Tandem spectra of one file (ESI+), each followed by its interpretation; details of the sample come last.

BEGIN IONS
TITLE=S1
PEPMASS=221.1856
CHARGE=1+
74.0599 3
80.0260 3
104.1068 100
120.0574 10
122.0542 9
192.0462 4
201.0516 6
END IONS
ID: By mass alone: 104.1068 C5H14NO+. Commonly read as 104.1068 (choline), though other structures fit. Formula candidates: C10H25N2O3+, score 0.16. It comes off at 0.3 min.

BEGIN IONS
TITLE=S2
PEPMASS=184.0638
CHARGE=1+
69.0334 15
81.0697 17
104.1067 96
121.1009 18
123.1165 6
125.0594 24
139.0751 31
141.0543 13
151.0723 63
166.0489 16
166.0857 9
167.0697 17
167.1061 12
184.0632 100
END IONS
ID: Ion formula probably C5H14NO4S+. This scan alone may not settle the call. It comes off at 0.3 min.

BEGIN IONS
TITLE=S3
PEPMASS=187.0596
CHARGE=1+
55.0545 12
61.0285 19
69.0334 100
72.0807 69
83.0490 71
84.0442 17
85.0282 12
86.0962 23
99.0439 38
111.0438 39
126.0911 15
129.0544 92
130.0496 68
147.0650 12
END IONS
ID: By mass alone: 147.0650 C6H11O4+, 130.0496 C5H8NO3+, 129.0544 C6H9O3+, 111.0438 C6H7O2+, 99.0439 C5H7O2+, 85.0282 C4H5O2+, 84.0442 C4H6NO+, 83.0490 C5H7O+, 69.0334 C4H5O+, 61.0285 C2H5O2+, 55.0545 C4H7+. Commonly read as 84.0442 (glutamate or glutamine fragment), though other structures fit. It comes off at 0.3 min.

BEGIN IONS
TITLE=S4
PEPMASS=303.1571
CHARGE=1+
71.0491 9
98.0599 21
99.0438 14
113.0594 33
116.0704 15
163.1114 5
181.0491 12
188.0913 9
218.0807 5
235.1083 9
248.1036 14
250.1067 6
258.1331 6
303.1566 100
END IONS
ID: Ion formula C18H23O4+; adduct and structure open. This scan alone may not settle the call. (p = 0.94). It comes off at 0.3 min.
Chance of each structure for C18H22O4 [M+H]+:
- prosolanapyrone III, CC=CC=CCCCCC=Cc1cc(OC)c(C=O)c(=O)o1 (0.16)
- Solanapyrone A, COc1cc(C2C(C)C=CC3CCCCC32)oc(=O)c1C=O (0.15)
- C=C1CCC(=C(C)C)CC1CC1=C(O)C(=O)C(OC)=CC1=O (0.03)
- other (0.66)
Peak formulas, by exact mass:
- 303.1566 C18H23O4+ precursor
- 248.1036 C14H16O4+•
- 181.0491 C9H9O4+
- 163.1114 C11H15O+
- 113.0594 C6H9O2+
- 99.0438 C5H7O2+
- 71.0491 C4H7O+

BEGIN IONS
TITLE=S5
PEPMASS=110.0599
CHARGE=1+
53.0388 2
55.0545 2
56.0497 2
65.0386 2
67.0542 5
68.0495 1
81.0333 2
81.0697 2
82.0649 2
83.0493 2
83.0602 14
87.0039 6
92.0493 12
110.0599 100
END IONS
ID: Likely formula C6H7NO ([M+H]+, ion C6H8NO+). (p = 0.93). It comes off at 0.3 min.
Peak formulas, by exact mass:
- 110.0599 C6H8NO+ precursor
- 92.0493 C6H6N+
- 83.0493 C5H7O+
- 82.0649 C5H8N+
- 81.0333 C5H5O+
- 68.0495 C4H6N+
- 67.0542 C5H7+
- 65.0386 C5H5+
- 56.0497 C3H6N+
- 55.0545 C4H7+
- 53.0388 C4H5+

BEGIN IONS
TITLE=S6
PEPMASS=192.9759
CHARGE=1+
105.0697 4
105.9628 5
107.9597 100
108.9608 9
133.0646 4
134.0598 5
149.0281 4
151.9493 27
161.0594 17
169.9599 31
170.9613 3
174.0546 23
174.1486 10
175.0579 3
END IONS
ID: Reads as inorganic or metal-containing ion. This scan alone may not settle the call. (p = 0.78). It comes off at 0.3 min.

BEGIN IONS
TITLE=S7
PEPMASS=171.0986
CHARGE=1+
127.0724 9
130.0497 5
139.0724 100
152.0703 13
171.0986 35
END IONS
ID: Likely 2-N-(methoxymethyl)-1,3,5-triazine-2,4,6-triamine, COCNc1nc(N)nc(N)n1 (C5H10N6O, [M+H]+). Class: Triazines. (p = 0.73). It comes off at 0.3 min.
Chance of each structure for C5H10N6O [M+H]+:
- 2-N-(methoxymethyl)-1,3,5-triazine-2,4,6-triamine, COCNc1nc(N)nc(N)n1 (0.73)
- other (0.27)

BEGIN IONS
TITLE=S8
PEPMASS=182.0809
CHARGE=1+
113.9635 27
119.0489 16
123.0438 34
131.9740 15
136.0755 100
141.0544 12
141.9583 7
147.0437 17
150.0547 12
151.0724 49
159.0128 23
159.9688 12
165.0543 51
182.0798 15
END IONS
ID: Tentatively Tyrosine, NC(Cc1ccc(O)cc1)C(=O)O (C9H11NO3, [M+H]+). (p = 0.65). It comes off at 0.3 min.
Chance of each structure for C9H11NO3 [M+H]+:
- Tyrosine, NC(Cc1ccc(O)cc1)C(=O)O (0.65)
- other (0.35)
Peak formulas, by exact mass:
- 182.0798 C9H12NO3+ precursor
- 165.0543 C9H9O3+
- 150.0547 C8H8NO2+
- 147.0437 C9H7O2+
- 141.0544 C7H9O3+
- 136.0755 C8H10NO+
- 123.0438 C7H7O2+
- 119.0489 C8H7O+

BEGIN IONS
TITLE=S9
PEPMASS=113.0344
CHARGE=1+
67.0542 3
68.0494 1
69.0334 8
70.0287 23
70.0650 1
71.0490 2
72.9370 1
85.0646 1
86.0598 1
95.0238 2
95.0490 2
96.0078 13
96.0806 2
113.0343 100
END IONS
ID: Likely Uracil, O=c1cc[nH]c(=O)[nH]1 (C4H4N2O2, [M+H]+). Class: Diazines. (p = 0.78). It comes off at 0.4 min.
Chance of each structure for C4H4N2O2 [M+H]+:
- Uracil, O=c1cc[nH]c(=O)[nH]1 (0.78)
- other (0.22)
Peak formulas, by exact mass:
- 113.0343 C4H5N2O2+ precursor
- 96.0078 C4H2NO2+
- 95.0238 C4H3N2O+
- 70.0287 C3H4NO+

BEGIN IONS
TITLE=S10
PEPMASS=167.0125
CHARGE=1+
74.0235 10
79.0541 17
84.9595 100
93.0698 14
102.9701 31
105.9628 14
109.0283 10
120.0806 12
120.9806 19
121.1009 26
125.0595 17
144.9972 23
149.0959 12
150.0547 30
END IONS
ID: Reads as inorganic or metal-containing ion. This scan alone may not settle the call. (p = 0.78). It comes off at 0.4 min.

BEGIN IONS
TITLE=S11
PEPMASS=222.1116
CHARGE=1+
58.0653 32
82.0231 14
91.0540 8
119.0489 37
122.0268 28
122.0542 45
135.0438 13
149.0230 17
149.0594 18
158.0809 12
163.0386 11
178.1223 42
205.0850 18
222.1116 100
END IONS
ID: Ion formula C12H16NO3+; adduct and structure open. (p = 1.00). It comes off at 0.4 min.
Peak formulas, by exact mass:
- 222.1116 C12H16NO3+ precursor
- 205.0850 C12H13O3+
- 178.1223 C11H16NO+
- 163.0386 C9H7O3+
- 158.0809 C7H12NO3+
- 149.0594 C9H9O2+
- 149.0230 C8H5O3+
- 135.0438 C8H7O2+
- 119.0489 C8H7O+
- 91.0540 C7H7+

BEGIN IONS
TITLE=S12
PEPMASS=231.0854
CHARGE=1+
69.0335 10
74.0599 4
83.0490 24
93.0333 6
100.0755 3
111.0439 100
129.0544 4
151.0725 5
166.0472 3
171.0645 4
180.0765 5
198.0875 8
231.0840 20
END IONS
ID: Likely formula C10H14O6 ([M+H]+, ion C10H15O6+). (p = 0.74). It comes off at 0.4 min.
Chance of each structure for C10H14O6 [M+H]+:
- CC(=O)OC1COC2C(OC(C)=O)COC12 (0.26)
- CC(=O)OCC1OC(O)C=CC1OC(C)=O (0.07)
- CC(=O)OC1CC2OCC(O2)C1OC(C)=O (0.07)
- CC(=O)OC1CC(OC(C)=O)C2OCC1O2 (0.06)
- CC(=O)OC1COC2COC1C2OC(C)=O (0.03)
- other (0.51)
Peak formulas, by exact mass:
- 231.0840 C10H15O6+ precursor
- 171.0645 C8H11O4+
- 129.0544 C6H9O3+
- 111.0439 C6H7O2+
- 93.0333 C6H5O+
- 83.0490 C5H7O+
- 69.0335 C4H5O+

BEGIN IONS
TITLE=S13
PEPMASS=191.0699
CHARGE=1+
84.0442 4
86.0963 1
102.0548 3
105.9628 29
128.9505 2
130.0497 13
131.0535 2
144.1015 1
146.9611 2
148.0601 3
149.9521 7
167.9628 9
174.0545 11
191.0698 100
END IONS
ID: Ion formula probably C11H11O3+. This scan alone may not settle the call. It comes off at 0.4 min.

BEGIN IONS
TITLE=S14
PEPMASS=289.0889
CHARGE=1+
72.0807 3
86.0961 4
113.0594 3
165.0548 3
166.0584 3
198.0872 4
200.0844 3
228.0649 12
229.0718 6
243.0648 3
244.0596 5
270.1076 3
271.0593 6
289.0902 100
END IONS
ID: By mass alone: 113.0594 C6H9O2+, 86.0961 C5H12N+, 72.0807 C4H10N+. Commonly read as 86.0961 (leucine or isoleucine immonium), though other structures fit. It comes off at 0.4 min.

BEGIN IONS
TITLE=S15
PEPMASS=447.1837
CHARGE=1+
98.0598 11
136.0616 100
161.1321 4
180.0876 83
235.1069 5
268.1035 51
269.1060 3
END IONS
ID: By mass alone: 136.0616 C5H6N5+, 98.0598 C5H8NO+. Commonly read as 136.0616 (protonated adenine), though other structures fit. It comes off at 0.4 min.

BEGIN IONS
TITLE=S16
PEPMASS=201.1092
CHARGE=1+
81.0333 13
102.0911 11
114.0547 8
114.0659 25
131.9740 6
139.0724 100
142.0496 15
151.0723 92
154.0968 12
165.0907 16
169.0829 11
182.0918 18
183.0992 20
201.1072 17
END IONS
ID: Likely formula C6H12N6O2 ([M+H]+, ion C6H13N6O2+). This scan alone may not settle the call. (p = 0.76). It comes off at 0.4 min.
Chance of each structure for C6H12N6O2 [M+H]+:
- COCNc1nc(N)nc(NCO)n1 (0.17)
- other (0.83)
Peak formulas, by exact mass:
- 201.1072 C6H13N6O2+ precursor
- 183.0992 C6H11N6O+
- 114.0659 C4H8N3O+

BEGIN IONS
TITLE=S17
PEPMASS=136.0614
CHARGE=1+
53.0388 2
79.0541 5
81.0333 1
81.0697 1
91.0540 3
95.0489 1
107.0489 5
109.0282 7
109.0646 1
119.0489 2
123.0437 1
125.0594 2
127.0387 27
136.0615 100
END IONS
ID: Ion formula probably C5H6N5+. It comes off at 0.4 min.

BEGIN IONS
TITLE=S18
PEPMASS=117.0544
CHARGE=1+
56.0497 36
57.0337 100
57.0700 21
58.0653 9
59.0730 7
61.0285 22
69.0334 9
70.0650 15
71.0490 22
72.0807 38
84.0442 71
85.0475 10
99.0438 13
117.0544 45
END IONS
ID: Precursor loses H2O to 99.0438, CH2O2 to 71.0490, C2H4O2 to 57.0337. By mass alone: 99.0438 C5H7O2+, 71.0490 C4H7O+, 69.0334 C4H5O+, 61.0285 C2H5O2+, 57.0700 C4H9+, 57.0337 C3H5O+, 56.0497 C3H6N+. It comes off at 0.4 min.

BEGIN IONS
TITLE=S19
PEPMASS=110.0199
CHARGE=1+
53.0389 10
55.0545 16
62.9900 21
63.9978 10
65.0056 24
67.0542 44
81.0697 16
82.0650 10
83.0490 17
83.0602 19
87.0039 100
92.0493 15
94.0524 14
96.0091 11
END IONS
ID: Unassigned. It comes off at 0.4 min.

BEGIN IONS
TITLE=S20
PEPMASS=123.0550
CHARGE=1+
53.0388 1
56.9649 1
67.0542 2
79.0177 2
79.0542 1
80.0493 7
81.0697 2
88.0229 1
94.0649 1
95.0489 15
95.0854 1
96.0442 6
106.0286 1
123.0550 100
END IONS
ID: Ion formula C6H7N2O+; adduct and structure open. It comes off at 0.4 min.

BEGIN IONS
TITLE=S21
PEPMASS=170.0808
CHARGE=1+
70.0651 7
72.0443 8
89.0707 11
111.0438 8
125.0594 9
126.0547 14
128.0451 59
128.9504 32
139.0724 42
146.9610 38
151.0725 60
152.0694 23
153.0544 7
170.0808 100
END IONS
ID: Ion formula probably C8H12NO3+. Some main peaks are unassigned, so the spectrum may be mixed. It comes off at 0.4 min.

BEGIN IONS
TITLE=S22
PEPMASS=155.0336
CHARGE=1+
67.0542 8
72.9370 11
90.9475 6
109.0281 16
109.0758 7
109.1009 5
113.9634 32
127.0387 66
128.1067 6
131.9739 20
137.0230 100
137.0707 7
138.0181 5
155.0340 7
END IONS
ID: Likely formula C7H6O4 ([M+H]+, ion C7H7O4+). (p = 0.87). It comes off at 0.4 min.
Peak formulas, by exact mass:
- 155.0340 C7H7O4+ precursor
- 137.0230 C7H5O3+
- 127.0387 C6H7O3+
- 109.0281 C6H5O2+
- 67.0542 C5H7+

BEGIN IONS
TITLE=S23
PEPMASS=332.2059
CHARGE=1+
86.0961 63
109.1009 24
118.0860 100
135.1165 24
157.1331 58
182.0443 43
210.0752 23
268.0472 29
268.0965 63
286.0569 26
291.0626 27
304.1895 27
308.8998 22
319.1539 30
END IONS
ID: Ion formula probably C16H30NO6+. This scan alone may not settle the call. (p = 0.80). It comes off at 0.5 min.
Peak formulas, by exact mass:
- 182.0443 C8H8NO4+
- 135.1165 C10H15+
- 118.0860 C5H12NO2+
- 109.1009 C8H13+
- 86.0961 C5H12N+

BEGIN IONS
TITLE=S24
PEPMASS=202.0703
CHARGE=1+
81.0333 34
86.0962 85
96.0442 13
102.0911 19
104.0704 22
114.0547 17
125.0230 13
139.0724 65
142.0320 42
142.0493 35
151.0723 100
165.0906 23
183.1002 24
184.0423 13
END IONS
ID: Ion formula probably C8H12NO5+. (p = 0.79). It comes off at 0.5 min.
Chance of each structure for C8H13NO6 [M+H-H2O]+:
- CC(=O)NC1C(=O)OC(CO)C(O)C1O (0.17)
- other (0.83)
Peak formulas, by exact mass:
- 142.0493 C6H8NO3+
- 125.0230 C6H5O3+
- 114.0547 C5H8NO2+
- 104.0704 C4H10NO2+
- 102.0911 C5H12NO+
- 96.0442 C5H6NO+
- 86.0962 C5H12N+
- 81.0333 C5H5O+

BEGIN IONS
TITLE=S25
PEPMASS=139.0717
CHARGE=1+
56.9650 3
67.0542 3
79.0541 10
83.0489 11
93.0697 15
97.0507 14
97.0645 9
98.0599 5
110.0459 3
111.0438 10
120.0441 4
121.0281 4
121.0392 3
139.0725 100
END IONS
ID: Ion formula probably C4H7N6+. This scan alone may not settle the call. It comes off at 0.5 min.

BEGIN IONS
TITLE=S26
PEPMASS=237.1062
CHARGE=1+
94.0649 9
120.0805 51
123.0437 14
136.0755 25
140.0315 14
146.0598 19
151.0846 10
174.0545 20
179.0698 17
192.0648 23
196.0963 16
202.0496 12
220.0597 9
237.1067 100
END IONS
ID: Ion formula C7H14N6NaO2+; adduct and structure open. Another ion of the same compound would help confirm this. It comes off at 0.5 min.

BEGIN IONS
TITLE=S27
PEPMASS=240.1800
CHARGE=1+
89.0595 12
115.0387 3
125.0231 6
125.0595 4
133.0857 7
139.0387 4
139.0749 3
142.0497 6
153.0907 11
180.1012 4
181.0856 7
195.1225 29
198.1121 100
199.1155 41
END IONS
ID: Ion formula probably C10H26NO5+. This scan alone may not settle the call. Some main peaks are unassigned, so the spectrum may be mixed. It comes off at 0.5 min.

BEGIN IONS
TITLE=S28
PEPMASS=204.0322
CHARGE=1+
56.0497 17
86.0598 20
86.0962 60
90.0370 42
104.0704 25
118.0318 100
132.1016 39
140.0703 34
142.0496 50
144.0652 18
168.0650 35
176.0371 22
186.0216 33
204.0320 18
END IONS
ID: Likely formula C7H9NO4S ([M+H]+, ion C7H10NO4S+). (p = 0.82). It comes off at 0.5 min.
Chance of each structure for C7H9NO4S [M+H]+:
- O=C(O)CC(=O)NC1CCSC1=O (in silico) (0.20)
- other (0.80)
Peak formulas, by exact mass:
- 204.0320 C7H10NO4S+ precursor
- 186.0216 C7H8NO3S+
- 176.0371 C6H10NO3S+
- 144.0652 C6H10NO3+
- 142.0496 C6H8NO3+
- 140.0703 C7H10NO2+
- 118.0318 C4H8NOS+
- 104.0704 C4H10NO2+
- 90.0370 C3H8NS+
- 86.0598 C4H8NO+
- 56.0497 C3H6N+

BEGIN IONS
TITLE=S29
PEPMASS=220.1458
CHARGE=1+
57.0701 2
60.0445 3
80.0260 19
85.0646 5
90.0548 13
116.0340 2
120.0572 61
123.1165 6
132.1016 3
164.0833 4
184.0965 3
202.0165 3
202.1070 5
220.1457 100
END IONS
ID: Likely formula C11H22ClNO ([M+H]+, ion C11H23ClNO+). Class: Piperidines. (p = 0.78). It comes off at 0.5 min.
Chance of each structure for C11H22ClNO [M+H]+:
- CC1(C)CC(O)CC(C)(C)N1CCCl (in silico) (0.18)
- other (0.82)
Peak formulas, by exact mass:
- 220.1457 C11H23ClNO+ precursor
- 164.0833 C7H15ClNO+
- 123.1165 C9H15+
- 120.0572 C5H11ClN+
- 85.0646 C5H9O+
- 80.0260 C2H7ClN+
- 60.0445 C2H6NO+

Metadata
Source: Alternaria
MS platform: Q Exactive
Sample: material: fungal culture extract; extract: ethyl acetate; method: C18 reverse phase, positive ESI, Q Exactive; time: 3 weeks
Data set: Chemical and Genetic Fungal Diversity
MassIVE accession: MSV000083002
